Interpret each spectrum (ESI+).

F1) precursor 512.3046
Dominant (> 50 %): 126.022 [C2H8NO3S+], 151.075 [C9H11O2+]. Minor (5–20 %): 95.085 [C7H11+], 152.079, 175.112 [C12H15O+], 189.128 [C13H17O+], 191.106 [C12H15O2+], 374.236 [C19H36NO4S+]. Trace (≤ 5 %): 81.070, 108.011, 161.096, 205.123, 369.281, 387.287.
Result: C27H46NO6S+; most likely C27H45NO6S as [M+H]+. No structure assigned. Eluted at 5.9 min.
Chance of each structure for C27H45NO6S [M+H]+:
- Cc1c(O)cc2c(c1C)OC(C)(CCCC(C)CCCC(C)CCC(=O)NCCS(=O)(=O)O)CC2 (in silico): 0.17
- not listed: 0.83

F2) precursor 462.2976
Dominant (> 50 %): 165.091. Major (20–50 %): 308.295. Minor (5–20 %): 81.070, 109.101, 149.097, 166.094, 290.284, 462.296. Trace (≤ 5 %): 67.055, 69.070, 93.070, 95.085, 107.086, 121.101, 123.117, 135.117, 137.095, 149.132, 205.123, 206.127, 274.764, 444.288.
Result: Ranked ion formulas (unconfirmed): C23H45NO6P+ (score 0.87, explains 88%); C25H40N3O5+ (score 0.09, explains 90%). Top candidate: [M+H]+ of C23H44NO6P. If C23H45NO6P+: peaks explained: 444.288 C23H43NO5P+, 308.295 C20H38NO+, 290.284 C20H36N+, 165.091 C10H13O2+, 149.097 C10H13O+, 109.101 C8H13+, 81.070 C6H9+. Eluted at 6.1 min.

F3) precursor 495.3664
Dominant (> 50 %): 81.070 [C6H9+], 95.086 [C7H11+], 109.101 [C8H13+], 165.091 [C10H13O2+]. Major (20–50 %): 69.070 [C5H9+], 107.086 [C8H11+], 123.117 [C9H15+], 135.117 [C10H15+], 137.132 [C10H17+], 139.076 [C8H11O2+], 423.325 [C29H43O2+ (H8O4 lost)], 424.331, 441.335 [C29H45O3+ (3 H2O lost)]. Minor (5–20 %): 57.070 [C4H9+], 67.055 [C5H7+], 83.086 [C6H11+], 90.976, 111.117 [C8H15+], 147.117 [C11H15+], 149.133 [C11H17+], 193.086 [C11H13O3+], 447.348 [C28H47O4+ (CH4O2 lost)].
Result: C29H51O6+; most likely C29H50O6 as [M+H]+. No structure assigned. Class: Prenol lipids. Eluted at 6.2 min.

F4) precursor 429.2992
Dominant (> 50 %): 411.287. Major (20–50 %): 109.101 [C8H13+], 149.096 [C10H13O+], 155.086 [C12H11+], 165.091 [C10H13O2+], 173.096 [C12H13O+], 353.249 [C24H33O2+ (C3H8O2 lost)], 429.296 [precursor]. Minor (5–20 %): 69.070 [C5H9+], 81.070 [C6H9+], 90.055, 95.085 [C7H11+], 97.102 [C7H13+], 107.086 [C8H11+], 147.117 [C11H15+], 169.101 [C13H13+], 183.116 [C14H15+], 189.127 [C13H17O+], 210.140, 211.148 [C16H19+], 393.281, 412.293.
Result: Composition C27H41O4+; not identified further. Eluted at 6.1 min.

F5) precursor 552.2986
Dominant (> 50 %): 255.210 [C19H27+], 412.322 [C27H42NO2+], 472.342 [C29H46NO4+ (SO3 lost)]. Major (20–50 %): 161.132 [C12H17+], 365.284 [C26H37O+], 394.311 [C27H40NO+]. Minor (5–20 %): 56.987, 68.893, 70.065 [C4H8N+], 95.085 [C7H11+], 107.086 [C8H11+], 108.015, 145.101 [C11H13+], 165.091 [C10H13O2+], 454.328, 492.280 [C27H42NO5S+ (C2H4O2 lost)], 522.300.
Result: C29H46NO7S+; most likely C29H45NO7S as [M+H]+. No structure assigned. Eluted at 6.2 min.

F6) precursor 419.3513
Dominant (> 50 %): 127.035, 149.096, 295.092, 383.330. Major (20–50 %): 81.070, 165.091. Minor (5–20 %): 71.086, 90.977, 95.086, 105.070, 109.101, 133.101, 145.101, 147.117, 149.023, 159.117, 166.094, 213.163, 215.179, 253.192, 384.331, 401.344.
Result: C27H47O3+; most likely C27H46O3 as [M+H]+. No structure assigned. Eluted at 6.0 min.

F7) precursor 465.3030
Dominant (> 50 %): 81.070 [C6H9+], 95.086 [C7H11+], 109.101 [C8H13+], 215.180 [C16H23+], 465.304 [precursor]. Major (20–50 %): 69.070 [C5H9+], 83.086 [C6H11+], 107.085 [C8H11+], 121.101 [C9H13+], 123.117 [C9H15+], 133.101 [C10H13+], 135.117 [C10H15+], 147.117 [C11H15+], 149.133 [C11H17+], 161.132 [C12H17+], 175.148 [C13H19+], 189.164 [C14H21+], 201.164 [C15H21+], 203.180 [C15H23+], 243.210 [C18H27+]. Minor (5–20 %): 93.070 [C7H9+], 105.070 [C8H9+].
Result: C27H45O4S+; most likely C27H48O6S as [M+H-2H2O]+. No structure assigned. Class: Steroids and steroid derivatives. Eluted at 5.9 min.
Chance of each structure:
- CC(CCCC(C)C1CCC2C3C(O)CC4CC(O)CCC4(C)C3CCC12C)COS(=O)(=O)O as [M+H-2H2O]+ (in silico): 0.10
- CC(C)=CCCC(C)C1CCC2C3CC=C4CC(OS(=O)(=O)O)CCC4(C)C3CCC12C as [M+H]+: 0.07
- CC(C)C(CCC(C)C1CCC2C3C(O)CC4CC(O)CCC4(C)C3CCC12C)OS(=O)(=O)O as [M+H-2H2O]+: 0.05
- not listed: 0.78

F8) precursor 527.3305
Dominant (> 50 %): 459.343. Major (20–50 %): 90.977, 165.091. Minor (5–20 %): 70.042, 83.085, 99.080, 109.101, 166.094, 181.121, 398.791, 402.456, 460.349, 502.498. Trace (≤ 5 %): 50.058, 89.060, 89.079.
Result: Small ions: 109.101 C8H13+, 83.085 C6H11+. Eluted at 6.0 min.

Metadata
Organism or sample type: Homo sapiens
Instrument: Q Exactive
Method: C18 RP UHPLC positive, Q Exactive
Material: stool
Treatment: stored dry (no buffer)
Data set: Neurogerm Core buffer-stored samples.
